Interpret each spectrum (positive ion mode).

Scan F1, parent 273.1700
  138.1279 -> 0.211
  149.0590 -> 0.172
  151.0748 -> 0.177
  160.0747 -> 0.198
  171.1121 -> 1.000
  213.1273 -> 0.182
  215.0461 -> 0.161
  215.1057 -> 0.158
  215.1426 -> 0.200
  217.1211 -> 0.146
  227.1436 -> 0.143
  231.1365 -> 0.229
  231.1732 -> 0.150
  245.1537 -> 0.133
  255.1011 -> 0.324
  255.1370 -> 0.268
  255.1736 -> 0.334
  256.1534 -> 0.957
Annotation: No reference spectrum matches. No formula scored well. Low-mass fragments fit 138.1279 C9H16N+. It comes off at 5.6 min.

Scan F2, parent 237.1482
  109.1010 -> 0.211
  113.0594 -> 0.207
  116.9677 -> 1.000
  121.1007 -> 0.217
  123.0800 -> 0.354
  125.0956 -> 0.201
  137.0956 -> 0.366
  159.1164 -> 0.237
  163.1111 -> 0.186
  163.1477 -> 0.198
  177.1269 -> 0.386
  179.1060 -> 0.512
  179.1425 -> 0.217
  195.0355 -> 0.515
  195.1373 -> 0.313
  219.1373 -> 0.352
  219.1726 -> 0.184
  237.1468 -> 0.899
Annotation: Ion formula probably C14H21O3+. Estimated probability 0.85. It comes off at 5.7 min.
Annotated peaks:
- m/z 109.1010 C8H13+ (loss of C6H8O3)
- m/z 113.0594 C6H9O2+ (loss of C8H12O)
- m/z 121.1007 C9H13+ (loss of C5H8O3)
- m/z 123.0800 C8H11O+ (loss of C6H10O2)
- m/z 125.0956 C8H13O+ (loss of C6H8O2)
- m/z 137.0956 C9H13O+ (loss of C5H8O2)
- m/z 159.1164 C12H15+ (loss of C2H6O3)
- m/z 163.1111 C11H15O+ (loss of C3H6O2)
- m/z 163.1477 C12H19+ (loss of C2H2O3)
- m/z 177.1269 C12H17O+ (loss of C2H4O2)
- m/z 179.1060 C11H15O2+ (loss of C3H6O)
- m/z 179.1425 C12H19O+ (loss of C2H2O2)
- m/z 195.1373 C12H19O2+ (loss of C2H2O)
- m/z 219.1373 C14H19O2+ (loss of H2O)
- m/z 237.1468 C14H21O3+ (precursor)

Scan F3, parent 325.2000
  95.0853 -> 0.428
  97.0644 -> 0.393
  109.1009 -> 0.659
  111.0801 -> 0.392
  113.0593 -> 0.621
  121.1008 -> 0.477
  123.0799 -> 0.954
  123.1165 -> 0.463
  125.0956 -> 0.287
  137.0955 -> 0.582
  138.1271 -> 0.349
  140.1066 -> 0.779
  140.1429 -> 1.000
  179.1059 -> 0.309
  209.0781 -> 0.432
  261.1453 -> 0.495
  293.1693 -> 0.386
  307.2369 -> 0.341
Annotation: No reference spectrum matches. No formula scored well. Low-mass fragments fit 140.1429 C9H18N+, 138.1271 C9H16N+, 123.1165 C9H15+, 121.1008 C9H13+, 109.1009 C8H13+, 95.0853 C7H11+. It comes off at 5.7 min.

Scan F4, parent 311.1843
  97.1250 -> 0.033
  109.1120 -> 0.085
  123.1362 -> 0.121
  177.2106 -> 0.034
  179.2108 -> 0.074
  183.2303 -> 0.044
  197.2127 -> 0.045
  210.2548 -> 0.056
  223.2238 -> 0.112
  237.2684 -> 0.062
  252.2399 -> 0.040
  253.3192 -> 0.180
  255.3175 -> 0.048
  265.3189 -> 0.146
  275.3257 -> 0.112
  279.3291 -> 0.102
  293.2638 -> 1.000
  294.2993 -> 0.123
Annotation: Ion formula probably C17H27O5+. A better scan would help confirm this. Some main peaks are unassigned, so the spectrum may be mixed. It comes off at 5.8 min.

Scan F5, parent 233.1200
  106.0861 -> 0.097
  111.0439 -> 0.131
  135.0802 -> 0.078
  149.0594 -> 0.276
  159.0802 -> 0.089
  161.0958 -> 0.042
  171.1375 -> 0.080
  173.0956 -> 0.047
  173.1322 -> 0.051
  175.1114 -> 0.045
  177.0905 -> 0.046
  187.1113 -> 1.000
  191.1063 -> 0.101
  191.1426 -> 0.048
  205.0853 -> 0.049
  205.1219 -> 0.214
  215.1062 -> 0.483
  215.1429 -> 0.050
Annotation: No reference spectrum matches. No formula scored well. Low-mass fragments fit 106.0861 C4H12NO2+. It comes off at 5.8 min.

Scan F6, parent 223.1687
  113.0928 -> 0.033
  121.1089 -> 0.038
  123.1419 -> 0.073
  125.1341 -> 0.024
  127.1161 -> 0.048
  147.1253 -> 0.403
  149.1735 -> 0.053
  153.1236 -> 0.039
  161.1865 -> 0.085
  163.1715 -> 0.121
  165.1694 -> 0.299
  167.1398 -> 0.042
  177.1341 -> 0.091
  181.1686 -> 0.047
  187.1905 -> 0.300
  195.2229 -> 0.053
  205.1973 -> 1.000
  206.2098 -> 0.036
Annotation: Ion formula probably C14H23O2+. A better scan would help confirm this. Some main peaks are unassigned, so the spectrum may be mixed. It comes off at 5.8 min.

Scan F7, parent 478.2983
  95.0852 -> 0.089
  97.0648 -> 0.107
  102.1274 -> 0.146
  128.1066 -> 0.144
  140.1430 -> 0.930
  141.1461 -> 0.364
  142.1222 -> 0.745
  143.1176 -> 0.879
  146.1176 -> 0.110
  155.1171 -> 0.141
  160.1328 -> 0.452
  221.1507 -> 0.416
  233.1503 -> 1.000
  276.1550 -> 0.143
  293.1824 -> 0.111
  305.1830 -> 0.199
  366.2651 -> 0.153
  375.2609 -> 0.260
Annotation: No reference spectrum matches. No formula scored well. Low-mass fragments fit 140.1430 C9H18N+, 102.1274 C6H16N+, 95.0852 C7H11+. It comes off at 5.9 min.

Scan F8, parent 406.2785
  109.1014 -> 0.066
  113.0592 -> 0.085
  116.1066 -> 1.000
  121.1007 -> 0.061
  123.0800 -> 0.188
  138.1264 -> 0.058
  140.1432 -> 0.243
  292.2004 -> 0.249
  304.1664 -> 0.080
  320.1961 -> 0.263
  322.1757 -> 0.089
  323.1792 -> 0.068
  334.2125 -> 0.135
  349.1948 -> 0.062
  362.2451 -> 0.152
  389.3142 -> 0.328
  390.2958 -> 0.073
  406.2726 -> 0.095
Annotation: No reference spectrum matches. No formula scored well. Low-mass fragments fit 140.1432 C9H18N+, 121.1007 C9H13+, 109.1014 C8H13+. It comes off at 5.9 min.

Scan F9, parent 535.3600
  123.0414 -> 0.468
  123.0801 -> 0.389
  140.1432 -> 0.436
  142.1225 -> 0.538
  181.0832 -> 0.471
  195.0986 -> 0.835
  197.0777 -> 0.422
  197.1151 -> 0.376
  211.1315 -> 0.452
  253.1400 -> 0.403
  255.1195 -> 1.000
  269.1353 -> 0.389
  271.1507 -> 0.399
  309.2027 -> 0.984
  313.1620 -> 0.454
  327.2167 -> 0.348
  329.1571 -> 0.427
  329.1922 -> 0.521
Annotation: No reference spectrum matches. No formula scored well. Low-mass fragments fit 140.1432 C9H18N+. It comes off at 5.9 min.

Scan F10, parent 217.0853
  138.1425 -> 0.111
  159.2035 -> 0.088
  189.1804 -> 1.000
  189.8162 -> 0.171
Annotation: The ion is C13H13O3+. A better scan would help confirm this. Some main peaks are unassigned, so the spectrum may be mixed. It comes off at 6.0 min.

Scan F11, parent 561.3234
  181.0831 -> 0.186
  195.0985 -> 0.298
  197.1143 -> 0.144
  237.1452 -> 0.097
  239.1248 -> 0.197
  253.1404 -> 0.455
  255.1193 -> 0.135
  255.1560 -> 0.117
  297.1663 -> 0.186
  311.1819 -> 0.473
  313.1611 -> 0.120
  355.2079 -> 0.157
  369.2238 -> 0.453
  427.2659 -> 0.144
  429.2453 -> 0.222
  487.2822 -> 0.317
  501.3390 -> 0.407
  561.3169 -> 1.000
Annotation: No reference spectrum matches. No formula scored well. It comes off at 6.0 min.

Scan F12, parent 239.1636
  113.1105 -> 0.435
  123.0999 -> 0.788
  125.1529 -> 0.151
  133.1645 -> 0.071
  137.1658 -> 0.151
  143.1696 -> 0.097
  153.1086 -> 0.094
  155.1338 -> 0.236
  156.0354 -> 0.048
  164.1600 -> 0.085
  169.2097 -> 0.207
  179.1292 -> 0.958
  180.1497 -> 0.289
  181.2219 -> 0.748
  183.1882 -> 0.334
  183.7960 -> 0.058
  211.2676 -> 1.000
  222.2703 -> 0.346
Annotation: The ion is C14H23O3+. A better scan would help confirm this. Some main peaks are unassigned, so the spectrum may be mixed. It comes off at 6.0 min.

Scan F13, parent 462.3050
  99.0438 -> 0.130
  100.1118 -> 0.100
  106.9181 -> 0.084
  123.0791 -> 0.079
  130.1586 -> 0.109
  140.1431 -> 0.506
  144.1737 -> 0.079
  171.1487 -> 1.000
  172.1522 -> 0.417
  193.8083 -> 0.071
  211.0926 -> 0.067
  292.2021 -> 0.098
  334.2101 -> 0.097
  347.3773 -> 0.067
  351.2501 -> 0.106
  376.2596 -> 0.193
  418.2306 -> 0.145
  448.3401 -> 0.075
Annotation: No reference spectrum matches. No formula scored well. Low-mass fragments fit 144.1737 C9H22N+, 140.1431 C9H18N+, 130.1586 C8H20N+, 100.1118 C6H14N+. It comes off at 6.0 min.

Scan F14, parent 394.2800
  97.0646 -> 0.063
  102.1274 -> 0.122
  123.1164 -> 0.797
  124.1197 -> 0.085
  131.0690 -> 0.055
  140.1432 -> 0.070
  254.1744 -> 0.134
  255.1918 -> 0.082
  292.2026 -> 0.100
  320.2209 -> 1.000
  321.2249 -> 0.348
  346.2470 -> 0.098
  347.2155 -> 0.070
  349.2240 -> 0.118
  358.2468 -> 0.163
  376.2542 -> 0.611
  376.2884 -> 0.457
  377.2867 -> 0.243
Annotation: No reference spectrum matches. No formula scored well. Losses from the precursor: C2H7N to 349.2240. Low-mass fragments fit 140.1432 C9H18N+, 123.1164 C9H15+, 102.1274 C6H16N+. It comes off at 6.0 min.

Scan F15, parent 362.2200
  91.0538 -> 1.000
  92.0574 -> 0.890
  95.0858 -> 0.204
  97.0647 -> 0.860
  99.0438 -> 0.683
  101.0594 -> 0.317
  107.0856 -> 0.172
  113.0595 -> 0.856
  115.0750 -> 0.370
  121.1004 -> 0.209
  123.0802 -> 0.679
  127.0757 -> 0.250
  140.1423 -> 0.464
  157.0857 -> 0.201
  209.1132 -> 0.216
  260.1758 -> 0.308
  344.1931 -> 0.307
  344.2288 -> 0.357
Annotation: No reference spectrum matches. No formula scored well. Low-mass fragments fit 140.1423 C9H18N+, 127.0757 C7H11O2+, 121.1004 C9H13+, 107.0856 C8H11+, 95.0858 C7H11+, 91.0538 C7H7+. It comes off at 6.0 min.

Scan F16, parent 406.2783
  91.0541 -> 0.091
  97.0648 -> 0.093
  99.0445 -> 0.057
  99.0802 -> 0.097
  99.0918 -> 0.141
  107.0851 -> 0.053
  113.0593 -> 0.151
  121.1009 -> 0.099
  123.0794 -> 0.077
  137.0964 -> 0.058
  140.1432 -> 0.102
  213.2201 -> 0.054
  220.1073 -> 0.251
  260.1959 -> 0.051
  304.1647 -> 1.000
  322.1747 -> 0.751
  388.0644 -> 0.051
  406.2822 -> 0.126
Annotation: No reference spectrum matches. Tentative formulas, best first: C20H40NO7+ (58% of fragment height). Low-mass fragments fit 140.1432 C9H18N+, 137.0964 C9H13O+, 121.1009 C9H13+, 107.0851 C8H11+, 99.0918 C5H11N2+, 99.0445 C5H7O2+, 91.0541 C7H7+. It comes off at 6.0 min.

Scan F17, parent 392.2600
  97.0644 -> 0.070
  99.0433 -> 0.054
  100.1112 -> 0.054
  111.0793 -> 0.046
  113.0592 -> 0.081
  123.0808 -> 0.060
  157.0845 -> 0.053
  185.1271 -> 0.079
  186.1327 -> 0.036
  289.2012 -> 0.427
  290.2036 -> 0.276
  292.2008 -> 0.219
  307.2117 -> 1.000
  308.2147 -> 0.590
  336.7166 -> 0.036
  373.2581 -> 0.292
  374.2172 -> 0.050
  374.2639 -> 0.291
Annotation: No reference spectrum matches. No formula scored well. Low-mass fragments fit 123.0808 C8H11O+, 100.1112 C6H14N+. It comes off at 6.0 min.

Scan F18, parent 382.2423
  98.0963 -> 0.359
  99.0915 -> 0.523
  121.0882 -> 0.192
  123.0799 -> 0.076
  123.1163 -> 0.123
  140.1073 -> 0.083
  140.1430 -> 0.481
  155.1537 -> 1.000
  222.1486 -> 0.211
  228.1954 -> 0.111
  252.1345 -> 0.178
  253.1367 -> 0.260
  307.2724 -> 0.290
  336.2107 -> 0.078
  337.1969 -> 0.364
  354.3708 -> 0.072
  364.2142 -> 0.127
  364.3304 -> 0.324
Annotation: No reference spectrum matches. No formula scored well. Low-mass fragments fit 155.1537 C9H19N2+, 140.1430 C9H18N+, 140.1073 C8H14NO+, 123.1163 C9H15+, 99.0915 C5H11N2+, 98.0963 C6H12N+. It comes off at 6.1 min.

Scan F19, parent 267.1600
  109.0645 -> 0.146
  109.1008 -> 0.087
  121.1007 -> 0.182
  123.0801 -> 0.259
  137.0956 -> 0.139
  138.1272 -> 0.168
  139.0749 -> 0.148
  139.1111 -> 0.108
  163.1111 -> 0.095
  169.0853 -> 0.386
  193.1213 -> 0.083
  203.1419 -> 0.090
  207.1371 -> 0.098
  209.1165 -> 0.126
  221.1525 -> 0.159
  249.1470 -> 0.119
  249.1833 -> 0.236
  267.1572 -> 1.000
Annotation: Ion C15H23O4+, likely [M+H]+ of C15H22O4; structure open. Estimated probability 0.84. It comes off at 6.1 min.
Annotated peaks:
- m/z 109.0645 C7H9O+ (loss of C8H14O3)
- m/z 109.1008 C8H13+ (loss of C7H10O4)
- m/z 121.1007 C9H13+ (loss of C6H10O4)
- m/z 123.0801 C8H11O+ (loss of C7H12O3)
- m/z 137.0956 C9H13O+ (loss of C6H10O3)
- m/z 139.0749 C8H11O2+ (loss of C7H12O2)
- m/z 139.1111 C9H15O+ (loss of C6H8O3)
- m/z 163.1111 C11H15O+ (loss of C4H8O3)
- m/z 169.0853 C9H13O3+ (loss of C6H10O)
- m/z 193.1213 C12H17O2+ (loss of C3H6O2)
- m/z 203.1419 C14H19O+ (loss of CH2O2 + H2O)
- m/z 207.1371 C13H19O2+ (loss of C2H4O2)
- m/z 209.1165 C12H17O3+ (loss of C3H6O)
- m/z 221.1525 C14H21O2+ (loss of CH2O2)
- m/z 249.1470 C15H21O3+ (loss of H2O)
- m/z 267.1572 C15H23O4+ (precursor)

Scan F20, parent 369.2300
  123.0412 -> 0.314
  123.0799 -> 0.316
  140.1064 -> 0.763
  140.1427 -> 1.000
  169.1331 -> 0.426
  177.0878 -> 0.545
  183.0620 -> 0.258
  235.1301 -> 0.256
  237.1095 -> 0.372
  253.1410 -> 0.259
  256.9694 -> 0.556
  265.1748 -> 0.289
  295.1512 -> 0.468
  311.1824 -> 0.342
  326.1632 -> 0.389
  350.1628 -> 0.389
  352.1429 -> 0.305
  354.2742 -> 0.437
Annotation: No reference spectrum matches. No formula scored well. Low-mass fragments fit 140.1427 C9H18N+. It comes off at 6.2 min.

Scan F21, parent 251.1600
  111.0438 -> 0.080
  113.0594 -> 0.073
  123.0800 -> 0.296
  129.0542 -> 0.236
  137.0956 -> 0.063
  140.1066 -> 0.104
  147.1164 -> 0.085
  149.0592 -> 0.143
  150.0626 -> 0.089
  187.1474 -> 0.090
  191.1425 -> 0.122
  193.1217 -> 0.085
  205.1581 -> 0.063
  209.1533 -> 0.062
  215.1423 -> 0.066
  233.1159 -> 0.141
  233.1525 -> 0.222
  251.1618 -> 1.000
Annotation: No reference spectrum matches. No formula scored well. It comes off at 6.2 min.

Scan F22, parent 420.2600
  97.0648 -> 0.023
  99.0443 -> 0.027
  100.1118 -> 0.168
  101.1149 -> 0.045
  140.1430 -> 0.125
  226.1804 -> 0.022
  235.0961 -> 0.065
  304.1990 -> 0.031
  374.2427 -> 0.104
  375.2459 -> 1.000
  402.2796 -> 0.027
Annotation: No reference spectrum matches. No formula scored well. Low-mass fragments fit 140.1430 C9H18N+, 100.1118 C6H14N+. It comes off at 6.2 min.

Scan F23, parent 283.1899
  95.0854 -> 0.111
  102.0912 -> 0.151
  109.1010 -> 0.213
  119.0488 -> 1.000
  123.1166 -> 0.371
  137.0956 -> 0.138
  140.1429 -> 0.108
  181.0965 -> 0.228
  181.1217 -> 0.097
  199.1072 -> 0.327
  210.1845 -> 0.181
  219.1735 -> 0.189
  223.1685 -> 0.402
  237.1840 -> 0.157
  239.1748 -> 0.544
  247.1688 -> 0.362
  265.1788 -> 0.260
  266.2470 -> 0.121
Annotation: Ion formula probably C16H27O4+. Estimated probability 0.90. It comes off at 6.2 min.
Annotated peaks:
- m/z 95.0854 C7H11+ (loss of C9H16O4)
- m/z 109.1010 C8H13+ (loss of C8H14O4)
- m/z 119.0488 C8H7O+ (loss of C8H20O3)
- m/z 123.1166 C9H15+ (loss of C7H12O4)
- m/z 137.0956 C9H13O+ (loss of C7H14O3)
- m/z 181.1217 C11H17O2+ (loss of C5H10O2)
- m/z 219.1735 C15H23O+ (loss of CH2O2 + H2O)
- m/z 223.1685 C14H23O2+ (loss of C2H4O2)
- m/z 237.1840 C15H25O2+ (loss of CH2O2)
- m/z 247.1688 C16H23O2+ (loss of 2 H2O)
- m/z 265.1788 C16H25O3+ (loss of H2O)

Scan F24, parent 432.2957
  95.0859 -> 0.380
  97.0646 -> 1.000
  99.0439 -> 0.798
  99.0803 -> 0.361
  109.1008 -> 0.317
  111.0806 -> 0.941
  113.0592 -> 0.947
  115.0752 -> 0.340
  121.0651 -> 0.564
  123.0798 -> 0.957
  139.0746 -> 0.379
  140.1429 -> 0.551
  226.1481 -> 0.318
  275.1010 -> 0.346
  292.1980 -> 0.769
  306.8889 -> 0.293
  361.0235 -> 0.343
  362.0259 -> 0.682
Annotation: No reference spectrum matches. Tentative formulas, best first: C22H42NO7+ (69% of fragment height). Low-mass fragments fit 140.1429 C9H18N+, 121.0651 C8H9O+, 109.1008 C8H13+, 95.0859 C7H11+. It comes off at 6.3 min.

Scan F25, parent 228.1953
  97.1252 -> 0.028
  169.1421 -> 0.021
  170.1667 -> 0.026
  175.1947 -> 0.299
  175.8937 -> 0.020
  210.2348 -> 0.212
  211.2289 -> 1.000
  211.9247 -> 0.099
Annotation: Ion formula probably C13H26NO2+. Some main peaks are unassigned, so the spectrum may be mixed. It comes off at 6.4 min.

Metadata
Sample origin: Homo sapiens
Instrument: LTQ Orbitrap Velos
Study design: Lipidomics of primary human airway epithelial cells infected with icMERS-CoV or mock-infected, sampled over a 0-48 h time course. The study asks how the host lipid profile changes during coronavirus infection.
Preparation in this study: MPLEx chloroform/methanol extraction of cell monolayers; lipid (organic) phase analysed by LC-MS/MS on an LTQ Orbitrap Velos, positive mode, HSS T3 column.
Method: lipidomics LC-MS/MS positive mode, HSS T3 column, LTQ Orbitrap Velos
Treatment: icMERS-CoV infection
Material: primary human airway epithelial cells
Time: 24 h
Dataset: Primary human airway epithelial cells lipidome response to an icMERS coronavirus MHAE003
